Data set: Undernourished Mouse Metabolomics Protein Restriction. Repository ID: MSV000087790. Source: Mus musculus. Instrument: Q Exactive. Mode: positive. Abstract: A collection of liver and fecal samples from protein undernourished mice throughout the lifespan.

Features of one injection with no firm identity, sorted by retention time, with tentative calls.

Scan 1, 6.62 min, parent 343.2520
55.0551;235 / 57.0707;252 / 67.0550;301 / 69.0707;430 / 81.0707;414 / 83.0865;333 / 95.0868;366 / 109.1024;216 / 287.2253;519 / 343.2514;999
By mass alone: 83.0865 C6H11+, 81.0707 C6H9+, 69.0707 C5H9+, 67.0550 C5H7+, 57.0707 C4H9+, 55.0551 C4H7+.

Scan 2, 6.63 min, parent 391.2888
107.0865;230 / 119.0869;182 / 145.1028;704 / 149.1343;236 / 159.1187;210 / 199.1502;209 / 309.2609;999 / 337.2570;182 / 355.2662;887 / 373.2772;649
Mass differences fit H2O to 373.2772, 2 H2O to 355.2662, 3 H2O to 337.2570. By mass alone: 107.0865 C8H11+.

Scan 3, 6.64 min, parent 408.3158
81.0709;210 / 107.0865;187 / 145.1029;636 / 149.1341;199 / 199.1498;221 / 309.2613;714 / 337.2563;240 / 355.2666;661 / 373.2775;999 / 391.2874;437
Mass differences fit NH3 to 391.2874, H2O + NH3 to 373.2775. By mass alone: 107.0865 C8H11+, 81.0709 C6H9+. Tentative formulas, best first: C21H46NO4S+, score 0.09.

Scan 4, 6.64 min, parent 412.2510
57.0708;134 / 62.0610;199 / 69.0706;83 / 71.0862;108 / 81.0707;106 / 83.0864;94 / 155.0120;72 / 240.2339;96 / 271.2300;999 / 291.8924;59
Mass differences fit C2H8NO4P to 271.2300. By mass alone: 83.0864 C6H11+, 81.0707 C6H9+, 71.0862 C5H11+, 69.0706 C5H9+, 62.0610 C2H8NO+, 57.0708 C4H9+. Tentative formulas, best first: C22H38NO4S+, score 0.26; C25H34NO4+, score 0.15.

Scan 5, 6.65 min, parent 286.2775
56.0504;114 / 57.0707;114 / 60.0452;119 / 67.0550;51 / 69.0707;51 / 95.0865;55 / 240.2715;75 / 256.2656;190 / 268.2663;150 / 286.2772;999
Mass differences fit H2O to 268.2663, CH2O to 256.2656, CH2O2 to 240.2715. By mass alone: 69.0707 C5H9+, 67.0550 C5H7+, 60.0452 C2H6NO+, 57.0707 C4H9+, 56.0504 C3H6N+.

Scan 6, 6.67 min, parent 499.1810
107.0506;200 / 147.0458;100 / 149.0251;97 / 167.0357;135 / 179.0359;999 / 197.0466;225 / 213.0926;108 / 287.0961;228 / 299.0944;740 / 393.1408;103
Unknown.

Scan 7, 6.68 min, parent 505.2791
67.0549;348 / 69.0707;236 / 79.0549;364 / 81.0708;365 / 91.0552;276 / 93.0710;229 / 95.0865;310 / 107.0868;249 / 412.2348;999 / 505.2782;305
By mass alone: 95.0865 C7H11+, 93.0710 C7H9+, 91.0552 C7H7+, 81.0708 C6H9+, 79.0549 C6H7+, 69.0707 C5H9+, 67.0549 C5H7+. Possible markers: 91.0552 (benzyl or tropylium).

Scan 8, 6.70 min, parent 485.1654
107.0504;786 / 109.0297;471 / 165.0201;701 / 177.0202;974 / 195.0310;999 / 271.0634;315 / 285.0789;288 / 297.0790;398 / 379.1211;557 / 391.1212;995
Unassigned.
